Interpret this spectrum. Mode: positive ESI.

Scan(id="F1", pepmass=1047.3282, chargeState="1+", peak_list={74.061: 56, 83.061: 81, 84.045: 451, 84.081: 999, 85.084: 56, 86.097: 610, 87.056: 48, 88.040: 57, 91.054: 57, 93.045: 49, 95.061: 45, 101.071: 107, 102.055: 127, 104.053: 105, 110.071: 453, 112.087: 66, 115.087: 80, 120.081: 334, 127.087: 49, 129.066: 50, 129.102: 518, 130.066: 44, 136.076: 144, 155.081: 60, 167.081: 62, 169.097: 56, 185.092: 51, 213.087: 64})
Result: Small ions: 129.066 C5H9N2O2+, 120.081 C8H10N+, 115.087 C5H11N2O+, 102.055 C4H8NO2+, 101.071 C4H9N2O+, 91.054 C7H7+, 88.040 C3H6NO2+, 86.097 C5H12N+, 84.081 C5H10N+, 84.045 C4H6NO+, 83.061 C4H7N2+, 74.061 C3H8NO+. Commonly read as 120.081 (phenylalanine immonium), 86.097 (leucine or isoleucine immonium), 84.081 (lysine or pipecolate immonium), though other structures fit. tR 6.0 min.

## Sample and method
Organism: Mus musculus
Instrument: Q Exactive Plus
Sample: material: large intestine tissue; intestine segment position: A; time: 10 days of treatment; treatment: carnitine; health: acute Chagas disease (T. cruzi infected)
Project: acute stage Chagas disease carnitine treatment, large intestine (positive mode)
